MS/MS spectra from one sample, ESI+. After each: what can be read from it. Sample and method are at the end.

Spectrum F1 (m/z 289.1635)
s, >30%	81.0700 [C6H9+] / 93.0699 [C7H9+] / 95.0854 [C7H11+] / 109.0648 [C7H9O+] / 121.0650 [C8H9O+] / 147.1172 [C11H15+] / 175.1118 [C12H15O+] / 193.1224 [C12H17O2+ loss of C2H8O4] / 199.1122 [C14H15O+ loss of H10O5] / 217.1223 [C14H17O2+ loss of H8O4] / 227.1434 / 235.1325 [C14H19O3+ loss of 3 H2O] / 245.1531 / 253.1424 [C14H21O4+ loss of 2 H2O]
m, 10-30%	97.0648 [C6H9O+] / 105.0700 [C8H9+] / 107.0857 [C8H11+] / 109.1014 [C8H13+] / 119.0856 [C9H11+] / 137.0600 [C8H9O2+] / 139.0756 [C8H11O2+] / 157.1030 / 165.1275 [C11H17O+] / 189.1275 [C13H17O+] / 211.1360 / 218.1290 [C14H18O2+•] / 253.1946 / 271.2097
Call: Likely formula C14H24O6 ([M+H]+, ion C14H25O6+). This scan alone may not settle the call. Elutes at 2.8 min.
Structure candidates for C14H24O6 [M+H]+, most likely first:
- 24% 3,10-dihydroxy-4,9-dimethyldodec-6-enedioic acid, CC(CC=CCC(C)C(O)CC(=O)O)C(O)CC(=O)O
- 76% something else

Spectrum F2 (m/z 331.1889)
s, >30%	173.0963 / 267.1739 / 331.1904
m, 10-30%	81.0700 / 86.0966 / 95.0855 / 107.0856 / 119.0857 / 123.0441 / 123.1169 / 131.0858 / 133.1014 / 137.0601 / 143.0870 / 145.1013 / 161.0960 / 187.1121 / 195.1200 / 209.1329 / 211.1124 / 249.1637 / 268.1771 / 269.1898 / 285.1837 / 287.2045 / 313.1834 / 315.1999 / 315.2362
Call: Precursor loses CH2O2 to 285.1837, CH2O2 + H2O to 267.1739. By mass alone: 145.1013 C11H13+, 133.1014 C10H13+, 131.0858 C10H11+, 123.1169 C9H15+, 119.0857 C9H11+, 107.0856 C8H11+, 95.0855 C7H11+, 86.0966 C5H12N+, 81.0700 C6H9+. Formula: undetermined. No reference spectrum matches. Elutes at 2.8 min.

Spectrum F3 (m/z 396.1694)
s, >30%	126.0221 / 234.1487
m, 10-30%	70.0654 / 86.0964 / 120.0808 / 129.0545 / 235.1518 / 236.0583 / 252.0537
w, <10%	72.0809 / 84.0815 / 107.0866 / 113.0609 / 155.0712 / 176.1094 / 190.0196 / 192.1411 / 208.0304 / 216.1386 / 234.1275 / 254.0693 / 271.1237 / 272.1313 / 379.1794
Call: By mass alone: 155.0712 C8H11O3+, 120.0808 C8H10N+, 86.0964 C5H12N+, 72.0809 C4H10N+, 70.0654 C4H8N+. Formula candidates: C16H30NO8S+ 0.12. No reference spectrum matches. Elutes at 2.8 min.

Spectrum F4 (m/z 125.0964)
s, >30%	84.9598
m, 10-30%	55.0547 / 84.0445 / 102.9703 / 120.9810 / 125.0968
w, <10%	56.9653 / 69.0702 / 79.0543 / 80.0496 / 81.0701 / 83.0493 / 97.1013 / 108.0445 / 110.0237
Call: Likely formula C8H12O ([M+H]+, ion C8H13O+). Much of the strong signal is not assigned to this ion. Elutes at 2.8 min.

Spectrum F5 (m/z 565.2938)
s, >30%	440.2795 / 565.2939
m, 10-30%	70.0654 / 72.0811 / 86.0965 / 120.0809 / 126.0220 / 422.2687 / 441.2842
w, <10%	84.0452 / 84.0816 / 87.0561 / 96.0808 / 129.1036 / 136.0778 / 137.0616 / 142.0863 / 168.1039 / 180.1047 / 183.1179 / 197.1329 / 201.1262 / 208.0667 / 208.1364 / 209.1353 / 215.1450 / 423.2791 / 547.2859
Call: Precursor loses H2O to 547.2859. Formula candidates: C29H45N2O7S+ 0.51. The first would be C29H44N2O7S as [M+H]+. Assuming C29H45N2O7S+: fragment formulas: 547.2859 C29H43N2O6S+, 440.2795 C27H38NO4+, 422.2687 C27H36NO3+, 209.1353 C13H21S+, 208.1364 C9H22NO2S+, 201.1262 C14H17O+, 197.1329 C15H17+, 183.1179 C14H15+, 180.1047 C7H18NO2S+, 142.0863 C7H12NO2+, 126.0220 C2H8NO3S+, 120.0809 C8H10N+, 96.0808 C6H10N+, 87.0561 C3H7N2O+, 86.0965 C5H12N+, 84.0816 C5H10N+, 84.0452 C4H6NO+, 72.0811 C4H10N+, 70.0654 C4H8N+. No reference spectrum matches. Elutes at 2.9 min.

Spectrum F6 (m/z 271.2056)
s, >30%	151.1118 [C10H15O+] / 179.1067 / 271.2049 [C19H27O+ precursor]
m, 10-30%	81.0700 [C6H9+] / 95.0855 [C7H11+] / 107.0855 [C8H11+] / 133.1013 [C10H13+] / 253.1947 [C19H25+ loss of H2O] / 254.1385
w, <10%	93.0699 [C7H9+] / 105.0697 [C8H9+] / 109.1013 [C8H13+] / 123.0804 [C8H11O+] / 123.1169 [C9H15+] / 135.1170 [C10H15+] / 137.0600 / 145.1013 [C11H13+] / 147.1170 [C11H15+] / 152.1152 / 157.1013 [C12H13+] / 159.1166 [C12H15+] / 171.1166 [C13H15+] / 180.1096 / 189.1274 [C13H17O+ loss of C6H10] / 197.1333 [C15H17+ loss of C4H10O] / 208.1330 / 211.0761 / 254.1977
Call: Composition C19H27O+; not identified further. Elutes at 2.9 min.

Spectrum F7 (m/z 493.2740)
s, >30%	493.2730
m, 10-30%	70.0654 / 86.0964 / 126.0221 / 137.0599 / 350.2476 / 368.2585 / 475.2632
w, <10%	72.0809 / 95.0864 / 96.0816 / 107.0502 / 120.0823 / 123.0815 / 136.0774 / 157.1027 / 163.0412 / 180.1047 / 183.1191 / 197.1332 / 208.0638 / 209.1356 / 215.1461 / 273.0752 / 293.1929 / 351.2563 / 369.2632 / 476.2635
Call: Precursor loses H2O to 475.2632. By mass alone: 123.0815 C8H11O+, 107.0502 C7H7O+, 96.0816 C6H10N+, 95.0864 C7H11+, 86.0964 C5H12N+, 72.0809 C4H10N+, 70.0654 C4H8N+. Formula candidates: C26H41N2O5S+ 0.28. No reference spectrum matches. Elutes at 2.9 min.

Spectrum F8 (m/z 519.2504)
s, >30%	272.1275 [C16H18NO3+] / 288.1222 [C16H18NO4+]
m, 10-30%	86.0964 [C5H12N+] / 138.0915 [C8H12NO+] / 168.1018 [C9H14NO2+] / 273.1310 / 289.1255 / 382.1649 [C22H24NO5+]
w, <10%	70.0654 [C4H8N+] / 107.0491 [C7H7O+] / 123.0441 [C7H7O2+] / 154.0861 [C8H12NO2+] / 260.1277 [C15H18NO3+] / 274.1431 [C16H20NO3+] / 275.1742 [C16H23N2O2+] / 276.1223 [C15H18NO4+] / 293.1850 [C16H25N2O3+] / 383.1689 / 399.2283 [C23H31N2O4+]
Call: Ion formula probably C30H35N2O6+. Elutes at 2.9 min.

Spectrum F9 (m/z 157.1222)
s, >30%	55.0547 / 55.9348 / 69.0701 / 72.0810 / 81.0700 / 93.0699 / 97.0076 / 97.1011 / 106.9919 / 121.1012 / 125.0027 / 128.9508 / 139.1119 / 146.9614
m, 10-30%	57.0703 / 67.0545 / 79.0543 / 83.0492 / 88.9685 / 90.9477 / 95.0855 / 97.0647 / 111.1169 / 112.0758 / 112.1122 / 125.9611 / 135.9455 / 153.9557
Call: Likely formula C9H16O2 ([M+H]+, ion C9H17O2+). Much of the strong signal is not assigned to this ion. Elutes at 2.9 min.

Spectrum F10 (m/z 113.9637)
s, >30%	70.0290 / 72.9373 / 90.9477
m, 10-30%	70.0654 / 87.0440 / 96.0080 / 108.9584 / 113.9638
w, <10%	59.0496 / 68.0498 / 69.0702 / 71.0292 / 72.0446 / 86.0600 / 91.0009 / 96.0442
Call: Probably not a sample metabolite as such: iron adduct ion, FeC2H4NO+. Elutes at 2.9 min.

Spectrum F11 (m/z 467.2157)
s, >30%	467.2155 [C24H32N2NaO6+ precursor]
m, 10-30%	70.0654 [C4H8N+] / 120.0808 [C8H10N+] / 203.1181 [C12H15N2O+]
w, <10%	72.0809 [C4H10N+] / 84.0816 [C5H10N+] / 86.0965 [C5H12N+] / 104.0527 / 107.0499 [C7H7O+] / 110.0724 / 121.0850 / 123.0454 / 126.0220 / 129.1038 / 132.1035 / 136.0771 / 137.0616 / 143.1194 / 158.0983 / 167.0717 / 189.1263 / 204.1217 / 211.1446 / 230.1134 / 251.1214 / 252.1273 / 279.1158 [C22H15+] / 447.3505
Call: Likely formula C24H32N2O6 ([M+Na]+, ion C24H32N2NaO6+). Another ion of the same compound would help confirm this. Elutes at 2.9 min.

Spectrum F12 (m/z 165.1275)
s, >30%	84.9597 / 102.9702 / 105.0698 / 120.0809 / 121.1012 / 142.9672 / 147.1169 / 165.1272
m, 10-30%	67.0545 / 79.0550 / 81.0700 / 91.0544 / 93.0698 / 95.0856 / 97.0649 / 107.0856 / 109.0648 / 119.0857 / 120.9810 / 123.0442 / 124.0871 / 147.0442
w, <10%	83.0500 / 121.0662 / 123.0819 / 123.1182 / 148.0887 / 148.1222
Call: Precursor loses H2O to 147.1169, C2H6O to 119.0857, C4H8 to 109.0648, C5H8 to 97.0649. By mass alone: 147.1169 C11H15+, 121.1012 C9H13+, 120.0809 C8H10N+, 119.0857 C9H11+, 107.0856 C8H11+, 105.0698 C8H9+, 95.0856 C7H11+, 93.0698 C7H9+, 91.0544 C7H7+, 83.0500 C5H7O+, 81.0700 C6H9+, 79.0550 C6H7+, 67.0545 C5H7+. Formula: undetermined. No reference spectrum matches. Elutes at 2.9 min.

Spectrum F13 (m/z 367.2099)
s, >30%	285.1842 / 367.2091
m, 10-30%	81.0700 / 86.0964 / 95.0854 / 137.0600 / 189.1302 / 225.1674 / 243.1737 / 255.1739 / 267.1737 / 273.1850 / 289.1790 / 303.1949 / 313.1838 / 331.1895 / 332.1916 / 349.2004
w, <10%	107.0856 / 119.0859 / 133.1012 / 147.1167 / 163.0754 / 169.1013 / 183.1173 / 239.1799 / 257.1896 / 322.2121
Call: Precursor loses H2O to 349.2004, 2 H2O to 331.1895, CH2O2 + H2O to 303.1949. By mass alone: 169.1013 C13H13+, 147.1167 C11H15+, 133.1012 C10H13+, 119.0859 C9H11+, 107.0856 C8H11+, 95.0854 C7H11+, 86.0964 C5H12N+, 81.0700 C6H9+. Formula: undetermined. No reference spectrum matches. Elutes at 2.9 min.

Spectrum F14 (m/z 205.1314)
s, >30%	165.1135 / 178.1202 [C9H17NNaO+ loss of HCN] / 205.1315 [C10H18N2NaO+ precursor]
m, 10-30%	56.9653 / 144.0078 / 147.0443 / 148.0867 / 166.0978 / 173.0199 / 182.0235
w, <10%	83.0610 [C4H7N2+] / 91.0545 [C7H7+] / 95.0860 [C7H11+] / 107.0502 [C7H7O+ loss of C3H11N2Na] / 113.9651 / 116.0539 / 119.0503 / 124.0884 / 126.0560 / 130.0110 / 145.0668 / 147.0820 / 151.0773 / 161.0607 / 161.0978 / 175.0770 / 179.0729 / 179.1260
Call: Ion formula probably C10H18N2NaO+. This scan alone may not settle the call. Elutes at 2.9 min.

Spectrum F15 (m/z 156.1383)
s, >30%	72.0810 [C4H10N+ loss of C5H8O]
m, 10-30%	57.0703 [C4H9+ loss of C5H9NO] / 125.0027
w, <10%	73.0843 / 97.0077 / 106.9920
Call: Likely formula C9H17NO ([M+H]+, ion C9H18NO+). Elutes at 2.9 min.

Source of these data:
Organism or sample type: Mus musculus
Instrument: Q-Exactive
Preparation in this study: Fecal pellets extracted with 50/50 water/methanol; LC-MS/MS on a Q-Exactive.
This injection: time: collection 9; cage: 9; dose: 4 weeks; genotype: LDLR knockout; setting: In chamber; latitude and longitude as deposited: 32.84 N, 117.26 W; medium: high-fat diet; treatment: intermittent hypoxia (IHH); material: feces; extract: 50/50 water/methanol
Data set: Mouse Fecal Metabolites
